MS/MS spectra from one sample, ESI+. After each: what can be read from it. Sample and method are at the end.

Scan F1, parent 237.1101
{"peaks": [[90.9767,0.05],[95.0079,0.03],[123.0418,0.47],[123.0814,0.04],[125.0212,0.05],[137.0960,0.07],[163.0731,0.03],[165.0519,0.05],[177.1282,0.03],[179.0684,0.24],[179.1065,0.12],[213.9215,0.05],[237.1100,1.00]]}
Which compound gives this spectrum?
Ion C11H18NaO4+, likely [M+Na]+ of C11H18O4; structure open. Observed at 5.8 min.
Assigned peaks: 125.0212 = C4H6NaO3+ | 137.0960 = C9H13O+ | 163.0731 = C8H12NaO2+ (loss of C3H6O2) | 165.0519 = C7H10NaO3+ (loss of C4H8O) | 179.1065 = C11H15O2+ (loss of H3NaO2)

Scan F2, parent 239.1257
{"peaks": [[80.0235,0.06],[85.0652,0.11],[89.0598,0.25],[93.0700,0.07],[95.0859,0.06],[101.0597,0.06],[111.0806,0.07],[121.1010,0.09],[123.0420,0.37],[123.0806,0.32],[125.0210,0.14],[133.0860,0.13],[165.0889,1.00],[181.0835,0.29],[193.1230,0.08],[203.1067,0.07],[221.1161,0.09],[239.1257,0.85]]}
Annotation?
Ion C11H20NaO4+, likely [M+Na]+ of C11H20O4; structure open. Observed at 5.5 min.
Assigned peaks: 85.0652 = C5H9O+ | 89.0598 = C4H9O2+ | 93.0700 = C7H9+ | 95.0859 = C7H11+ | 101.0597 = C5H9O2+ | 111.0806 = C7H11O+ | 121.1010 = C9H13+ | 125.0210 = C4H6NaO3+ | 133.0860 = C6H13O3+ | 165.0889 = C8H14NaO2+ (loss of C3H6O2) | 239.1257 = precursor

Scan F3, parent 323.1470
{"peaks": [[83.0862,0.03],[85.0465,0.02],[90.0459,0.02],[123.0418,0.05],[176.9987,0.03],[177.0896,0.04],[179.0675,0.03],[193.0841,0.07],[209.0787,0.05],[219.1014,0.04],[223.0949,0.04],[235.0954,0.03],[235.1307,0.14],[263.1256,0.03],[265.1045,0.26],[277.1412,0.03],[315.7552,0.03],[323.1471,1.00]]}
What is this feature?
Ion C15H24NaO6+, likely [M+Na]+ of C15H24O6; structure open. Observed at 5.9 min.
Assigned peaks: 83.0862 = C6H11+ | 177.0896 = C9H14NaO2+ | 209.0787 = C9H14NaO4+ | 219.1014 = C13H15O3+ | 223.0949 = C10H16NaO4+ | 235.1307 = C12H20NaO3+ (loss of C3H4O3) | 263.1256 = C13H20NaO4+ (loss of C2H4O2) | 265.1045 = C12H18NaO5+ (loss of C3H6O) | 277.1412 = C14H22NaO4+ (loss of CH2O2) | 323.1471 = precursor

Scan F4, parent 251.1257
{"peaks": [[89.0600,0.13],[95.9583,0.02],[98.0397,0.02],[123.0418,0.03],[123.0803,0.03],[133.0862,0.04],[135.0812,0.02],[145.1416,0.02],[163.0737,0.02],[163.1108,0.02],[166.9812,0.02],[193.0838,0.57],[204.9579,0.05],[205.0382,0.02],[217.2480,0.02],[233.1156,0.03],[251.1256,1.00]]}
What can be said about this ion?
Ion C12H20NaO4+, likely [M+Na]+ of C12H20O4; structure open. Observed at 5.7 min.
Assigned peaks: 89.0600 = C4H9O2+ | 133.0862 = C6H13O3+ | 163.0737 = C8H12NaO2+ (loss of C4H8O2) | 233.1156 = C12H18NaO3+ (loss of H2O) | 251.1256 = precursor

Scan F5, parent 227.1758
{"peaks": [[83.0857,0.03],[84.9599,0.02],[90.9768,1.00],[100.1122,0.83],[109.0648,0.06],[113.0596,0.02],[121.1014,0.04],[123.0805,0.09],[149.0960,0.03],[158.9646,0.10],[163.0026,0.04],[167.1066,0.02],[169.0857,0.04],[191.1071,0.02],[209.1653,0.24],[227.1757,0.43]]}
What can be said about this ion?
Ion formula C12H23N2O2+; adduct and structure open. A better scan would help confirm this. Observed at 6.0 min.

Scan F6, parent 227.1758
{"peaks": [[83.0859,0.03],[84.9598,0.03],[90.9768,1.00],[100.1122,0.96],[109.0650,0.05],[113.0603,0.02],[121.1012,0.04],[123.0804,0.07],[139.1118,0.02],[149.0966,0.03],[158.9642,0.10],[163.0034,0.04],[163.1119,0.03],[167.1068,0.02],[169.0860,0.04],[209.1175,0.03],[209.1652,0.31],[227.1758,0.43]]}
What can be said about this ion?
Ion formula C12H23N2O2+; adduct and structure open. A better scan would help confirm this. Observed at 5.4 min.
Assigned peaks: 100.1122 = C6H14N+ | 109.0650 = C7H9O+ | 209.1652 = C12H21N2O+ (loss of H2O) | 227.1758 = precursor

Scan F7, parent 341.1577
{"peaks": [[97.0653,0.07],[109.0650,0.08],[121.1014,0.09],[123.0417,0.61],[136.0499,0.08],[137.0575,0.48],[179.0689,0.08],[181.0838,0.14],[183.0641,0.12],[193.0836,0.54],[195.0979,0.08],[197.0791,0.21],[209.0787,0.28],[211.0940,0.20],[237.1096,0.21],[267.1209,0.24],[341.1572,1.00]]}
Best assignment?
Ion C15H26NaO7+, likely [M+Na]+ of C15H26O7; structure open. Observed at 6.0 min.
Assigned peaks: 97.0653 = C6H9O+ | 109.0650 = C7H9O+ | 121.1014 = C9H13+ | 197.0791 = C8H14NaO4+ | 209.0787 = C9H14NaO4+ | 211.0940 = C9H16NaO4+ | 267.1209 = C12H20NaO5+ (loss of C3H6O2) | 341.1572 = precursor

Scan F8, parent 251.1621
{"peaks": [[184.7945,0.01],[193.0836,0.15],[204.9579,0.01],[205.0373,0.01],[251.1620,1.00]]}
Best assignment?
Tentative composition C13H24NaO3+. Observed at 5.7 min.
Candidates for C13H24O3 [M+Na]+, with the chance of each: menthyl lactate, CC1CCC(C(C)C)C(OC(=O)C(C)O)C1 (0.11) | none of these (0.89)

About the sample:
Source given for the study: Coral
Mass spectrometer: Q Exactive
Data set: Coral Organelles
